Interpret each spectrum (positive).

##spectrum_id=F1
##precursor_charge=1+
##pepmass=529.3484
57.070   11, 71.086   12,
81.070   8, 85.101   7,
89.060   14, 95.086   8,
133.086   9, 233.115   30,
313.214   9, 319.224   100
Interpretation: Likely formula C30H50O6 ([M+Na]+, ion C30H50NaO6+). Confidence 0.79. Retention 8.0 min.
Peak formulas, by exact mass: m/z 57.070 C4H9+; m/z 71.086 C5H11+; m/z 81.070 C6H9+; m/z 85.101 C6H13+; m/z 95.086 C7H11+; m/z 233.115 C12H18NaO3+; m/z 313.214 C19H30NaO2+; m/z 319.224 C18H32NaO3+

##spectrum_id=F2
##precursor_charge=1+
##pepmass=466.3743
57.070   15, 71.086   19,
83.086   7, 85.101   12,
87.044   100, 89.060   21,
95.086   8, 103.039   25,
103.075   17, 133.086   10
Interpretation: Tentative composition C24H52NO7+. Confidence 0.64. Retention 8.0 min.
Possible structures for C24H48O7 [M+NH4]+ (probability): CCCCCCCCCCCCCCOCCOCCOCCOCCOCC(=O)O: 26%; CCCCCCCCCCCCOCCOCCOCCOCCOCCOC(C)=O: 5%; other: 69%
Peak formulas, by exact mass: m/z 57.070 C4H9+; m/z 71.086 C5H11+; m/z 83.086 C6H11+; m/z 85.101 C6H13+; m/z 87.044 C4H7O2+; m/z 95.086 C7H11+; m/z 103.039 C4H7O3+; m/z 103.075 C5H11O2+

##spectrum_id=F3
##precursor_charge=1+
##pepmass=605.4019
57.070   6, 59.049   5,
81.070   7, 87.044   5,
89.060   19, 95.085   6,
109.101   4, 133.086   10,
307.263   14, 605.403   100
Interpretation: Tentative composition C30H62KO9+. Another ion of the same compound would help confirm this. Confidence 0.71. Retention 8.0 min.
Peak formulas, by exact mass: m/z 57.070 C4H9+; m/z 59.049 C3H7O+; m/z 81.070 C6H9+; m/z 87.044 C4H7O2+; m/z 89.060 C4H9O2+; m/z 95.085 C7H11+; m/z 109.101 C8H13+; m/z 133.086 C6H13O3+; m/z 307.263 C20H35O2+; m/z 605.403 C30H62KO9+ (precursor)

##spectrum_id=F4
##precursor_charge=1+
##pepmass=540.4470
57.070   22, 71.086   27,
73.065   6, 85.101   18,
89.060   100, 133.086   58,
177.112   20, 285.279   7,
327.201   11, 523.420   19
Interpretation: Tentatively CCCCCCCCCCCCCCOCCOCCOCCOCCOCCOCCOCCO or a related isomer (C28H58O8, [M+NH4]+). Class: Organooxygen compounds. Confidence 0.53. Retention 8.1 min.
Possible structures for C28H58O8 [M+NH4]+ (probability): CCCCCCCCCCCCCCOCCOCCOCCOCCOCCOCCOCCO: 53%; other: 47%
Peak formulas, by exact mass: m/z 57.070 C4H9+; m/z 71.086 C5H11+; m/z 73.065 C4H9O+; m/z 85.101 C6H13+; m/z 285.279 C18H37O2+; m/z 327.201 C14H31O8+; m/z 523.420 C28H59O8+ (NH3 lost)

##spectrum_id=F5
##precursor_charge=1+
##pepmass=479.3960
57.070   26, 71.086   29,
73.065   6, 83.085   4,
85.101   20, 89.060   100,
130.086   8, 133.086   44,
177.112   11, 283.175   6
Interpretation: Tentatively 3,6,9,12,15,18-Hexaoxadotriacontan-1-ol, CCCCCCCCCCCCCCOCCOCCOCCOCCOCCOCCO or a related isomer (C26H54O7, [M+H]+). Confidence 0.66. Retention 8.1 min.
Possible structures for C26H54O7 [M+H]+ (probability): 3,6,9,12,15,18-Hexaoxadotriacontan-1-ol, CCCCCCCCCCCCCCOCCOCCOCCOCCOCCOCCO: 66%; other: 34%
Peak formulas, by exact mass: m/z 57.070 C4H9+; m/z 71.086 C5H11+; m/z 73.065 C4H9O+; m/z 85.101 C6H13+; m/z 283.175 C12H27O7+ (C14H28 lost)

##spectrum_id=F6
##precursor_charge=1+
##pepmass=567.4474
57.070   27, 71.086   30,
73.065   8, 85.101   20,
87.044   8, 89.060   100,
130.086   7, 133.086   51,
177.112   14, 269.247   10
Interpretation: Tentatively CCCCCCCCCCCCCCOCCOCCOCCOCCOCCOCCOCCOCCO or a related isomer (C30H62O9, [M+H]+). Class: Organooxygen compounds. Confidence 0.51. Retention 8.0 min.
Possible structures for C30H62O9 [M+H]+ (probability): CCCCCCCCCCCCCCOCCOCCOCCOCCOCCOCCOCCOCCO: 51%; other: 49%
Peak formulas, by exact mass: m/z 57.070 C4H9+; m/z 71.086 C5H11+; m/z 73.065 C4H9O+; m/z 85.101 C6H13+; m/z 87.044 C4H7O2+; m/z 89.060 C4H9O2+; m/z 133.086 C6H13O3+; m/z 177.112 C8H17O4+; m/z 269.247 C17H33O2+

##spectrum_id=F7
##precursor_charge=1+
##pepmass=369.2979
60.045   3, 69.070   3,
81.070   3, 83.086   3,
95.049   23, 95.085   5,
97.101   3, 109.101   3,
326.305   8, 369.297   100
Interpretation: Tentatively 2-[2-(2-tetradecoxyethoxy)ethoxy]ethanol, CCCCCCCCCCCCCCOCCOCCOCCO or a related isomer (C20H42O4, [M+Na]+). Class: Organooxygen compounds. Another ion of the same compound would help confirm this. Confidence 0.52. Retention 8.1 min.
Peak formulas, by exact mass: m/z 69.070 C5H9+; m/z 81.070 C6H9+; m/z 83.086 C6H11+; m/z 95.049 C6H7O+; m/z 95.085 C7H11+; m/z 97.101 C7H13+; m/z 109.101 C8H13+; m/z 369.297 C20H42NaO4+ (precursor)

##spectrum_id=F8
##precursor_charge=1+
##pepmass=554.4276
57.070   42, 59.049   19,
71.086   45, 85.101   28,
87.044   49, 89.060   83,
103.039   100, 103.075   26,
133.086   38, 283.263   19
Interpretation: Likely CCCCCCCCCCCCCCOCCOCCOCCOCCOCCOCCOCC(=O)O or a close isomer (C28H56O9, [M+NH4]+). Confidence 0.71. Retention 8.0 min.
Possible structures for C28H56O9 [M+NH4]+ (probability): CCCCCCCCCCCCCCOCCOCCOCCOCCOCCOCCOCC(=O)O: 71%; other: 29%
Peak formulas, by exact mass: m/z 57.070 C4H9+; m/z 59.049 C3H7O+; m/z 71.086 C5H11+; m/z 85.101 C6H13+; m/z 87.044 C4H7O2+; m/z 89.060 C4H9O2+; m/z 103.039 C4H7O3+; m/z 103.075 C5H11O2+; m/z 133.086 C6H13O3+; m/z 283.263 C18H35O2+

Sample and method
Source given for the study: built environment
MS platform: Q Exactive
Preparation in this study: Cotton swabs moistened with 50% ethanol; extracted in ethanol-water (1:1); C18 reverse phase LC, positive ESI, Q Exactive Plus; sulfadimethoxine internal standard.
Method: C18 positive ESI Q Exactive Plus
Extract: 50% ethanol
Surface location: elevator_floorButton
Setting: office building
Material: metal surface swab
Study: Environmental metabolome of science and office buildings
Keywords: built environment
Accession: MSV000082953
